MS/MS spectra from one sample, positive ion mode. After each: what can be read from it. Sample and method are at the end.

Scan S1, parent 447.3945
71.086 10000 <C5H11+>, 82.989 9336 <H4O3P+>,
57.070 7866 <C4H9+>, 85.101 7695 <C6H13+>,
149.023 1113, 99.117 712 <C7H15+>,
98.107 440, 113.132 389,
86.105 363, 72.089 351,
105.001 203
Ion C26H56O3P+, likely [M+H]+ of C26H55O3P; structure open. Confidence 0.88. Elutes at 7.8 min.
Ranked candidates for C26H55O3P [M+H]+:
ditridecyl hydrogen phosphite, CCCCCCCCCCCCCOP(O)OCCCCCCCCCCCCC, p=30%
bis(11-methyldodecyl) hydrogen phosphite, CC(C)CCCCCCCCCCOP(O)OCCCCCCCCCCC(C)C, p=7%
octyl bis(3,5,5-trimethylhexyl) phosphite, CCCCCCCCOP(OCCC(C)CC(C)(C)C)OCCC(C)CC(C)(C)C, p=4%
decyl dioctyl phosphite, CCCCCCCCCCOP(OCCCCCCCC)OCCCCCCCC, p=4%
CC(C)CCCCCCCOP(OCCCCCC(C)C)OCCCCCC(C)C (in silico), p=3%
other, p=52%

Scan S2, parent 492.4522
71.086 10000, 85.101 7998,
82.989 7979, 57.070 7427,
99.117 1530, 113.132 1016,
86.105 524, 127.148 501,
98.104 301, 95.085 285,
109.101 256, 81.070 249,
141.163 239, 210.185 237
Fragments with one fitting formula: 127.148 C9H19+, 113.132 C8H17+, 99.117 C7H15+, 85.101 C6H13+, 71.086 C5H11+, 57.070 C4H9+. Elutes at 7.8 min.

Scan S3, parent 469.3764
287.173 10000 <C13H29NaO3P+ (loss of C13H26)>, 104.971 6865 <H3NaO3P+>,
469.377 5493 <C26H55NaO3P+ (precursor)>, 288.176 1051,
98.104 568, 57.070 497 <C4H9+>,
129.054 407, 71.086 378,
85.101 368, 111.044 213,
95.086 206
Ion C26H55NaO3P+, likely [M+Na]+ of C26H55O3P; structure open. Confidence 0.86. Elutes at 7.8 min.
Ranked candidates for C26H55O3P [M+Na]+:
ditridecyl hydrogen phosphite, CCCCCCCCCCCCCOP(O)OCCCCCCCCCCCCC, p=33%
bis(11-methyldodecyl) hydrogen phosphite, CC(C)CCCCCCCCCCOP(O)OCCCCCCCCCCC(C)C, p=11%
other, p=56%

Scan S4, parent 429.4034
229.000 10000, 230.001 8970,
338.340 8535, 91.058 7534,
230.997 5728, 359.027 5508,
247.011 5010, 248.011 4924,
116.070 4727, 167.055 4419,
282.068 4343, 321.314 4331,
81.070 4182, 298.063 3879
Tentative composition C25H53N2O3+. A better scan would help confirm this. Much of the strong signal is not assigned to this ion. Elutes at 7.8 min.

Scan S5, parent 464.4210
91.054 10000 <C7H7+>, 181.100 3862,
120.080 2325, 113.000 1776,
95.086 1537 <C7H11+>, 106.065 1431,
109.101 1333 <C8H13+>, 71.086 1301 <C5H11+>,
81.070 1211 <C6H9+>, 57.070 1026 <C4H9+>,
83.086 1010 <C6H11+>, 85.101 955 <C6H13+>,
123.117 937, 97.101 886 <C7H13+>
Ion C26H59NO3P+, likely [M+NH4]+ of C26H55O3P; structure open. This ion alone may not settle the call. Confidence 0.79. Elutes at 7.8 min.

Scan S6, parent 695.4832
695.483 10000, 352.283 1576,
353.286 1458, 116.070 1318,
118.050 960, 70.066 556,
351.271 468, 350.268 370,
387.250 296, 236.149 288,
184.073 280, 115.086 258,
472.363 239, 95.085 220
Fragments with one fitting formula: 118.050 C4H8NO3+, 116.070 C5H10NO2+, 115.086 C5H11N2O+, 95.085 C7H11+, 70.066 C4H8N+. Elutes at 7.8 min.

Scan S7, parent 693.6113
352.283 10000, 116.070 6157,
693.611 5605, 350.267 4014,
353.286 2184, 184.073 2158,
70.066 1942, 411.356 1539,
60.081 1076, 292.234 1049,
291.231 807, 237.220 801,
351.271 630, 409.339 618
Fragments with one fitting formula: 116.070 C5H10NO2+, 70.066 C4H8N+, 60.081 C3H10N+. Elutes at 7.8 min.

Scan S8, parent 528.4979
283.262 10000 <C18H35O2+>, 71.086 6128 <C5H11+>,
57.070 5093 <C4H9+>, 85.101 4919 <C6H13+>,
284.294 4846 <C18H38NO+>, 266.283 4561 <C18H36N+>,
271.245 4219, 95.085 3877 <C7H11+>,
129.054 3738 <C6H9O3+>, 81.070 3411 <C6H9+>,
270.242 3325 <C16H32NO2+>, 147.064 3181 <C6H11O4+>,
510.486 3159 <C32H64NO3+ (loss of H2O)>, 89.060 2939
Tentative composition C32H66NO4+. This ion alone may not settle the call. Confidence 0.58. Elutes at 7.9 min.

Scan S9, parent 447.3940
82.990 10000 <H4O3P+>, 71.086 5020 <C5H11+>,
85.101 3792 <C6H13+>, 57.070 3708 <C4H9+>,
99.117 473 <C7H15+>, 149.023 296,
113.132 275, 72.089 244
Ion C26H56O3P+, likely [M+H]+ of C26H55O3P; structure open. Confidence 0.88. Elutes at 8.0 min.
Ranked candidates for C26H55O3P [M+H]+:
ditridecyl hydrogen phosphite, CCCCCCCCCCCCCOP(O)OCCCCCCCCCCCCC, p=30%
bis(11-methyldodecyl) hydrogen phosphite, CC(C)CCCCCCCCCCOP(O)OCCCCCCCCCCC(C)C, p=7%
octyl bis(3,5,5-trimethylhexyl) phosphite, CCCCCCCCOP(OCCC(C)CC(C)(C)C)OCCC(C)CC(C)(C)C, p=4%
decyl dioctyl phosphite, CCCCCCCCCCOP(OCCCCCCCC)OCCCCCCCC, p=4%
CC(C)CCCCCCCOP(OCCCCCC(C)C)OCCCCCC(C)C (in silico), p=3%
other, p=52%

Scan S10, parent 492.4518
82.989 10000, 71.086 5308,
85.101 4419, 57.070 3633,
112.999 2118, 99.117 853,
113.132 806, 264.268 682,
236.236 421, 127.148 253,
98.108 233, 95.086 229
Fragments with one fitting formula: 113.132 C8H17+, 99.117 C7H15+, 85.101 C6H13+, 71.086 C5H11+, 57.070 C4H9+. Elutes at 8.0 min.

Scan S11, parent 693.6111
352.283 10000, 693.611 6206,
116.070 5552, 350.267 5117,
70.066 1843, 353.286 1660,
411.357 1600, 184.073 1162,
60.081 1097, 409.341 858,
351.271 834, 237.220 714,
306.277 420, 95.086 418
Tentative formulas, best first: C42H81N2O5+ (82% of fragment height). Fragments with one fitting formula: 116.070 C5H10NO2+, 70.066 C4H8N+, 60.081 C3H10N+. Elutes at 8.0 min.

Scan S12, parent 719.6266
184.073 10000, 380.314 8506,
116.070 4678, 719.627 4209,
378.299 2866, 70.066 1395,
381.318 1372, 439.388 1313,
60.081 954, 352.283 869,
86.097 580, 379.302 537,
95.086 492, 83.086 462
Fragments with one fitting formula: 116.070 C5H10NO2+, 86.097 C5H12N+, 70.066 C4H8N+, 60.081 C3H10N+. Elutes at 8.0 min.

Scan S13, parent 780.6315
104.107 10000 <C5H14NO+>, 132.101 2900 <C6H14NO2+>,
780.632 2693 <C46H86NO8+ (precursor)>, 146.981 1700,
86.097 926 <C5H12N+>, 368.351 685 <C23H46NO2+>,
178.107 523 <C7H16NO4+>, 184.073 475,
498.377 475 <C28H52NO6+>, 236.148 408 <C10H22NO5+>,
105.110 323, 516.388 323,
60.081 283, 73.029 261
Tentative composition C46H86NO8+. Elutes at 8.0 min.

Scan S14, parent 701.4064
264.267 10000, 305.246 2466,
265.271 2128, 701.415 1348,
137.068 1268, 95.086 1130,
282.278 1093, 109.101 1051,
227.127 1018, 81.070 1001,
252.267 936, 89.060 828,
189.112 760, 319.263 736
Tentative composition C42H63KO4P+. This ion alone may not settle the call. Much of the strong signal is not assigned to this ion. Elutes at 8.1 min.

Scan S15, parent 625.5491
115.086 10000 <C5H11N2O+>, 70.066 2178 <C4H8N+>,
205.025 1069, 351.299 881 <C21H39N2O2+>,
116.070 777 <C5H10NO2+>, 352.281 586,
333.288 583 <C21H37N2O+>, 369.311 460 <C21H41N2O3+>,
237.221 358, 95.086 344,
133.097 340, 116.090 308,
123.116 283, 83.086 245
[M+H]+ of C37H72N2O5; a weak lead is CCCCCCCCCCCCCCCC(=O)OC(CCCCCCCCCCCCC)CC(=O)NC(CCCN)C(=O)O or something close to it. Confidence 0.52. Elutes at 8.1 min.
Ranked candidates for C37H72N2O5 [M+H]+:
CCCCCCCCCCCCCCCC(=O)OC(CCCCCCCCCCCCC)CC(=O)NC(CCCN)C(=O)O, p=42%
CCCCCCCCCCCCCCCC(=O)OC(CCCCCCCC)CCCCCCC(=O)NC(CCCN)C(=O)O, p=4%
other, p=54%

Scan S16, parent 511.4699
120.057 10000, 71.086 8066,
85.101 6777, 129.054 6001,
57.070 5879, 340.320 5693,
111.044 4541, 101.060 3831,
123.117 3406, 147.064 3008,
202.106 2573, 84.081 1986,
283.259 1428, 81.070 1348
Fragments with one fitting formula: 101.060 C5H9O2+, 85.101 C6H13+, 84.081 C5H10N+, 81.070 C6H9+, 71.086 C5H11+, 57.070 C4H9+. Elutes at 8.2 min.

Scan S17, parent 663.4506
495.264 10000 <C30H40O4P+ (loss of C12H24)>, 439.202 4641 <C26H32O4P+>,
496.267 2546, 551.326 1158 <C34H48O4P+ (loss of C8H16)>,
440.205 1067, 383.139 802 <C22H24O4P+>,
55.029 635, 552.329 339,
57.070 270
[M+H]+ of C42H63O4P, probably Tris(2,4-di-tert-butylphenyl)phosphate, CC(C)(C)c1ccc(OP(=O)(Oc2ccc(C(C)(C)C)cc2C(C)(C)C)Oc2ccc(C(C)(C)C)cc2C(C)(C)C)c(C(C)(C)C)c1. Confidence 0.82. Elutes at 8.2 min.
Ranked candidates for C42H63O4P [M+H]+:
Tris(2,4-di-tert-butylphenyl)phosphate, CC(C)(C)c1ccc(OP(=O)(Oc2ccc(C(C)(C)C)cc2C(C)(C)C)Oc2ccc(C(C)(C)C)cc2C(C)(C)C)c(C(C)(C)C)c1, p=82%
other, p=18%

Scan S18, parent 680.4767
495.265 10000 <C30H40O4P+ (loss of C12H27N)>, 551.326 3413 <C34H48O4P+ (loss of C8H19N)>,
496.265 3203, 98.104 2052,
115.086 1846, 439.203 1794 <C26H32O4P+>,
552.332 692, 440.205 471,
55.030 413, 116.071 384,
217.769 329, 224.922 323
[M+NH4]+ of C42H63O4P; a weak lead is Tris(2,4-di-tert-butylphenyl)phosphate, CC(C)(C)c1ccc(OP(=O)(Oc2ccc(C(C)(C)C)cc2C(C)(C)C)Oc2ccc(C(C)(C)C)cc2C(C)(C)C)c(C(C)(C)C)c1 or something close to it. Confidence 0.64. Elutes at 8.3 min.
Ranked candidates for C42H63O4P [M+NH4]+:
Tris(2,4-di-tert-butylphenyl)phosphate, CC(C)(C)c1ccc(OP(=O)(Oc2ccc(C(C)(C)C)cc2C(C)(C)C)Oc2ccc(C(C)(C)C)cc2C(C)(C)C)c(C(C)(C)C)c1, p=42%
tris(3,5-ditert-butylphenyl) phosphate, CC(C)(C)c1cc(OP(=O)(Oc2cc(C(C)(C)C)cc(C(C)(C)C)c2)Oc2cc(C(C)(C)C)cc(C(C)(C)C)c2)cc(C(C)(C)C)c1, p=5%
other, p=53%

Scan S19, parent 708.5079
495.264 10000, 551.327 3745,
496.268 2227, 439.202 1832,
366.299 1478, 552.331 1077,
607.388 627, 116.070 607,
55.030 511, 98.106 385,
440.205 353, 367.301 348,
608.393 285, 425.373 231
Fragments with one fitting formula: 116.070 C5H10NO2+, 55.030 C2H3N2+. Elutes at 8.3 min.

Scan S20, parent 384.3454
327.077 10000, 83.086 7891 <C6H11+>,
97.101 6933 <C7H13+>, 324.325 6184 <C21H42NO+ (loss of C2H4O2)>,
95.086 6019 <C7H11+>, 81.070 5980 <C6H9+>,
111.117 5705 <C8H15+>, 57.070 5204 <C4H9+>,
109.101 5116 <C8H13+>, 135.116 4898 <C10H15+>,
114.091 4411 <C6H12NO+>, 338.341 4378 <C22H44NO+ (loss of CH2O2)>,
303.303 4080 <C22H39+ (loss of CH7NO3)>, 123.117 3918
Ion C23H46NO3+, likely [M+H]+ of C23H45NO3; structure open. Confidence 0.94. Elutes at 8.3 min.

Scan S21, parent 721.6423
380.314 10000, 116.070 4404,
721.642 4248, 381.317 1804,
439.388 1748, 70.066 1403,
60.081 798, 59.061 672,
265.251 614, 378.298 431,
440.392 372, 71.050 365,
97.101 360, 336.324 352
Tentative formulas, best first: C44H85N2O5+ (89% of fragment height). Fragments with one fitting formula: 116.070 C5H10NO2+, 70.066 C4H8N+, 60.081 C3H10N+, 59.061 C2H7N2+. Elutes at 8.4 min.

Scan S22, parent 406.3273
360.322 10000 <C22H43NNaO+ (loss of CH2O2)>, 406.328 2334 <C23H45NNaO3+ (precursor)>,
361.326 1887, 98.104 365
Tentative composition C23H45NNaO3+. A better scan would help confirm this. Confidence 0.75. Elutes at 8.4 min.
Ranked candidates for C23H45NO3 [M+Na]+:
Serinolamide A, CCCCCCCCCCCCCC=CCCC(=O)N(C)C(CO)COC, p=19%
other, p=81%

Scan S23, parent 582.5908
282.278 10000 <C18H36NO+>, 299.305 3218 <C18H39N2O+>,
281.294 3088 <C18H37N2+>, 283.281 1399,
300.308 393
Tentative composition C36H76N3O2+. Confidence 0.51. Elutes at 8.4 min.
Ranked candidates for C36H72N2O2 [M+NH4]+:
N-[2-(hexadecanoylamino)ethyl]octadecanamide, CCCCCCCCCCCCCCCCCC(=O)NCCNC(=O)CCCCCCCCCCCCCCC, p=43%
other, p=57%

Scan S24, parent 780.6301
104.107 10000 <C5H14NO+>, 516.386 4421 <C28H54NO7+>,
252.143 4395 <C10H22NO6+>, 236.148 4153 <C10H22NO5+>,
497.307 3765, 498.379 3533 <C28H52NO6+>,
132.101 2861 <C6H14NO2+>, 515.413 2698,
780.634 2673 <C46H86NO8+ (precursor)>, 523.321 1887,
514.409 1370 <C29H56NO6+>, 118.086 1208 <C5H12NO2+>,
501.396 1183, 237.152 1163
Tentative composition C46H86NO8+. Elutes at 8.4 min.

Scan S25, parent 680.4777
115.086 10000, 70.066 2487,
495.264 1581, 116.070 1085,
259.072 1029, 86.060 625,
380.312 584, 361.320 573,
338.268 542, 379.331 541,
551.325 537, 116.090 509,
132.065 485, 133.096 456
Tentative composition C42H67NO4P+. This ion alone may not settle the call. Much of the strong signal is not assigned to this ion. Elutes at 8.4 min.

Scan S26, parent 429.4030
91.057 10000, 359.027 9570,
338.340 7925 <C22H44NO+ (loss of C3H9NO2)>, 167.055 5903,
116.070 5796 <C5H10NO2+>, 321.314 4062 <C22H41O+ (loss of C3H12N2O2)>,
83.086 3665 <C6H11+>, 97.101 3657 <C7H13+>,
303.303 3596 <C22H39+ (loss of C3H14N2O3)>, 370.294 3491,
85.065 3147 <C5H9O+>, 95.086 3022 <C7H11+>,
111.117 3008 <C8H15+>, 109.101 2786 <C8H13+>
Tentative composition C25H53N2O3+. A better scan would help confirm this. Confidence 0.71. Elutes at 8.5 min.

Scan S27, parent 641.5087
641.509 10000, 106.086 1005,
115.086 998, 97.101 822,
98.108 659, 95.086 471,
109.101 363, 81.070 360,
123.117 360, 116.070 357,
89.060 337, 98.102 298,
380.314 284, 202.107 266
Tentative composition C39H70NaO5+. A better scan would help confirm this. Elutes at 8.5 min.

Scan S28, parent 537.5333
282.278 10000 <C18H36NO+>, 281.294 2206 <C18H37N2+>,
283.281 1376, 299.305 1111 <C18H39N2O+>
[M+H]+ of C34H68N2O2; a weak lead is N-[2-(hexadecanoylamino)ethyl]hexadecanamide, CCCCCCCCCCCCCCCC(=O)NCCNC(=O)CCCCCCCCCCCCCCC or something close to it. Class: Fatty Acyls. Confidence 0.68. Elutes at 8.6 min.
Ranked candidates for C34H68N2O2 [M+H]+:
N-[2-(hexadecanoylamino)ethyl]hexadecanamide, CCCCCCCCCCCCCCCC(=O)NCCNC(=O)CCCCCCCCCCCCCCC, p=68%
other, p=32%

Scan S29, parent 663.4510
495.264 10000 <C30H40O4P+ (loss of C12H24)>, 439.202 4548 <C26H32O4P+>,
496.267 2274, 551.326 1028 <C34H48O4P+ (loss of C8H16)>,
440.205 890, 383.139 889 <C22H24O4P+>,
55.030 612, 136.061 603,
552.330 325, 57.070 308
[M+H]+ of C42H63O4P, probably Tris(2,4-di-tert-butylphenyl)phosphate, CC(C)(C)c1ccc(OP(=O)(Oc2ccc(C(C)(C)C)cc2C(C)(C)C)Oc2ccc(C(C)(C)C)cc2C(C)(C)C)c(C(C)(C)C)c1. Class: Organic phosphoric acids and derivatives. Confidence 0.81. Elutes at 8.6 min.
Ranked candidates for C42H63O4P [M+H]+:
Tris(2,4-di-tert-butylphenyl)phosphate, CC(C)(C)c1ccc(OP(=O)(Oc2ccc(C(C)(C)C)cc2C(C)(C)C)Oc2ccc(C(C)(C)C)cc2C(C)(C)C)c(C(C)(C)C)c1, p=81%
other, p=19%

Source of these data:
Organism or sample type: Mus musculus
Instrument: Q Exactive Plus
Material: cells
Strain: Neuro-2a
Treatment: imidacloprid
Project: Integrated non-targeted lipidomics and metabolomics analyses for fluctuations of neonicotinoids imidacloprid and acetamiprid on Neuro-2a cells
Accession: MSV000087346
